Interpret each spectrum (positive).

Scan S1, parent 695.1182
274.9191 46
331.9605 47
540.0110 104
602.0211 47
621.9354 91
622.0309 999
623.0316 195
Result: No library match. Formula candidates: C20H33N4O19P2+ (score 0.23, explains 89%). Observed at 790 s.

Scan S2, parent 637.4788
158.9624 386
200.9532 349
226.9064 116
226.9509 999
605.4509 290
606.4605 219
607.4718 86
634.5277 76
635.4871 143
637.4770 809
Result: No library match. No confident formula. Neutral losses: CH4O to 605.4509. Observed at 565 s.

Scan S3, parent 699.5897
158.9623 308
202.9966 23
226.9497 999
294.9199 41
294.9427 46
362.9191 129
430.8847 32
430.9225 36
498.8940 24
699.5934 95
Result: Likely inorganic or metal-containing ion. Observed at 714 s.

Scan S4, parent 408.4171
156.1372 70 C9H18NO+
170.1550 116 C10H20NO+
184.1706 145 C11H22NO+
198.1819 73
212.1987 88 C13H26NO+
226.2154 67 C14H28NO+
254.2477 56 C16H32NO+
268.2608 69 C17H34NO+
338.3387 64 C22H44NO+ loss of C5H10
408.4162 999 precursor
Result: [M+H]+ of C27H53NO; a weak lead is CCCCCCCCC=CCCCCCCCCCCCC(=O)NCCCCC or something close to it. Class: Fatty Acyls. Observed at 537 s.
Possible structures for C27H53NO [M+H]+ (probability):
- 0.52 CCCCCCCCC=CCCCCCCCCCCCC(=O)NCCCCC
- 0.48 none of these

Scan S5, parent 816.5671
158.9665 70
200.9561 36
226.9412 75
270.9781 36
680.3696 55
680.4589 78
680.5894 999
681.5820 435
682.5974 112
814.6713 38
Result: Best ion formula, uncertain: C44H83NO10P+. This scan alone may not settle the call. Observed at 640 s.

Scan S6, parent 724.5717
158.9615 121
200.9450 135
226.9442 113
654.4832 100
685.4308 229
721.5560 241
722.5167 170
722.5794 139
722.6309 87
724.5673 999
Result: Best ion formula, uncertain: C40H79NNaO8+. This ion alone may not settle the call. Some main peaks are unassigned, so the spectrum may be mixed. Observed at 526 s.

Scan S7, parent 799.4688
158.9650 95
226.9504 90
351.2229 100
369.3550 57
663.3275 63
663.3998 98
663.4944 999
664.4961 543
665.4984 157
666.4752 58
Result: Composition C44H73KO8P+; not identified further. This ion alone may not settle the call. Observed at 577 s.

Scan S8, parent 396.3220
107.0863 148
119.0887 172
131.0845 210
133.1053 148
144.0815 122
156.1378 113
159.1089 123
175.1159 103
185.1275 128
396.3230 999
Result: [M+Na]+ of C25H43NO; a weak lead is amylamine-C20:4, CCCCCC=CCC=CCC=CCC=CCCCC(=O)NCCCCC or something close to it. Observed at 466 s.

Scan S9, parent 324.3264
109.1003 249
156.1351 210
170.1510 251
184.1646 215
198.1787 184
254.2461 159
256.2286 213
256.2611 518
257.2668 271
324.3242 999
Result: Best ion formula, uncertain: C21H42NO+. Observed at 468 s.

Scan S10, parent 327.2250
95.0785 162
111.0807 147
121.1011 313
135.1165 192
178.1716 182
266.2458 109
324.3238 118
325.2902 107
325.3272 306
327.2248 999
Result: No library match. No confident formula. Low-mass fragments fit 121.1011 C9H13+. Observed at 456 s.

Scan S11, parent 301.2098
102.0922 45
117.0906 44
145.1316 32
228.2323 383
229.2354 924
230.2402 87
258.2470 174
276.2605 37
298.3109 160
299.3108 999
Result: Composition C18H30NaO2+; not identified further. This ion alone may not settle the call. Some main peaks are unassigned, so the spectrum may be mixed. Observed at 449 s.

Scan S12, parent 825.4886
158.9590 57 C3H5KO3P+
216.9257 43
226.9534 61
351.2227 39
689.3971 86
689.5125 999
690.4098 114
690.5004 328
691.5032 107
823.6837 33
Result: Best ion formula, uncertain: C46H75KO8P+. This ion alone may not settle the call. Observed at 579 s.

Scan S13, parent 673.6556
184.0730 184
329.2401 10
348.3207 999 C21H43NNaO+
349.3251 228
350.3291 21
389.3485 10
Result: [2M+Na]+ of C21H43NO; a weak lead is amylamine-C16:0, CCCCCCCCCCCCCCCC(=O)NCCCCC or something close to it. This ion alone may not settle the call. Observed at 481 s.

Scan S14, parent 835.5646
158.9646 95
200.9546 40 CH7KO7P+
226.9486 999 C6H5KO5P+
294.9314 112
362.9217 342
430.9077 205
699.5942 319
700.4954 44
700.5997 125
701.5933 34
Result: Best ion formula, uncertain: C46H85KO8P+. This ion alone may not settle the call. Observed at 702 s.

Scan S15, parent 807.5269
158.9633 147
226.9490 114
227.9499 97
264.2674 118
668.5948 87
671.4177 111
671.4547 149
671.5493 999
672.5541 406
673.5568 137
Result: Best ion formula, uncertain: C44H81KO8P+. This ion alone may not settle the call. Observed at 655 s.

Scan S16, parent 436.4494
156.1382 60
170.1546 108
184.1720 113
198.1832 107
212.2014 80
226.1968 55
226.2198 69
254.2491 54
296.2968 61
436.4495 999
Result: Best ion formula, uncertain: C29H58NO+. Observed at 563 s.

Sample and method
Source given for the study: animalia
Instrument: maXis
Preparation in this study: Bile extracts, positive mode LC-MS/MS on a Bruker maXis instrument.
Material: bile
Method: positive mode LC-MS/MS, maXis
Title: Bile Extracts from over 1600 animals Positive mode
Tags: Bile Acids, Animals, Bile Salts
Repository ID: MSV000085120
